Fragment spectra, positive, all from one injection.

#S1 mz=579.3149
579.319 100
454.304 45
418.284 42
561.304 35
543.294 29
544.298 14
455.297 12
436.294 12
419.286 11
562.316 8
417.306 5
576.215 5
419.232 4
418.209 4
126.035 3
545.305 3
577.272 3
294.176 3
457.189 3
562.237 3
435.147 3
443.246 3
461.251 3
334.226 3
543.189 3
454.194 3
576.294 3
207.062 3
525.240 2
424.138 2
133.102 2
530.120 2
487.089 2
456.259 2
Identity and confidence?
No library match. Tentative formulas, best first: C30H44N4NaO6+ 0.12. Losses from the precursor: H2O to 561.304, 2 H2O to 543.294. RT 220 s.

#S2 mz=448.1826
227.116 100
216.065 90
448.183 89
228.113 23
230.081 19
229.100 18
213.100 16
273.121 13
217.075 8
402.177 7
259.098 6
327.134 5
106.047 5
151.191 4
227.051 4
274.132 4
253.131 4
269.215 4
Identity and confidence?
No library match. Tentative formulas, best first: C25H26N3O5+ 0.11. RT 228 s.

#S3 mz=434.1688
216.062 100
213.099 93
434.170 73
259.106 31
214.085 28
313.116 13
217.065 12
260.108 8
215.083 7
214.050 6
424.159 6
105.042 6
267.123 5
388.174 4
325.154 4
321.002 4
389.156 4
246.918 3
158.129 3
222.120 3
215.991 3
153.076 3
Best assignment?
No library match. Tentative formulas, best first: C24H24N3O5+ 0.18. RT 221 s.

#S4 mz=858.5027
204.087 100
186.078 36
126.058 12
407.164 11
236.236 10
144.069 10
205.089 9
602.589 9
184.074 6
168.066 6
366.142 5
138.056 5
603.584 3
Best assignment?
Ion formula probably C44H79KNNaO9P+. Another ion of the same compound would help confirm this. RT 467 s.
Peaks: 138.056: C7H8NO2+; 168.066: C8H10NO3+; 204.087: C8H14NO5+; 602.589: C38H77NNaO2+

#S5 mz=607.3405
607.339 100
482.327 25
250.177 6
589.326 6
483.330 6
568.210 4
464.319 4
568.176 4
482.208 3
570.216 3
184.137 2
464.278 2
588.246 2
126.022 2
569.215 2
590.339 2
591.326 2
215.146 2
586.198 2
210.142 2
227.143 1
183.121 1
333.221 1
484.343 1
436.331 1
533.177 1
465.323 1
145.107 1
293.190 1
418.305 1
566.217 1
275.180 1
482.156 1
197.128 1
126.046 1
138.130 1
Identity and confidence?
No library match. Tentative formulas, best first: C32H51N2O7S+ 0.10. Low-mass fragments fit 145.107 C5H13N4O+. RT 241 s.

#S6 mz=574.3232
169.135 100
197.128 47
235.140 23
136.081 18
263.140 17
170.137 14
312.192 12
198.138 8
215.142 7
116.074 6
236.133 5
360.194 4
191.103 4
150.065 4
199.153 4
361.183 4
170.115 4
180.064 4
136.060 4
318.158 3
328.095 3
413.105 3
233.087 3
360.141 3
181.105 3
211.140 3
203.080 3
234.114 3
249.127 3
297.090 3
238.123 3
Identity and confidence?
Ion formula probably C29H44N5O7+. Another ion of the same compound would help confirm this. RT 183 s.

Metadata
Source given for the study: animalia
Mass spectrometer: maXis
Preparation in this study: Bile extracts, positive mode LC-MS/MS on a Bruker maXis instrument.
Material: bile
Method: positive mode LC-MS/MS, maXis
Project: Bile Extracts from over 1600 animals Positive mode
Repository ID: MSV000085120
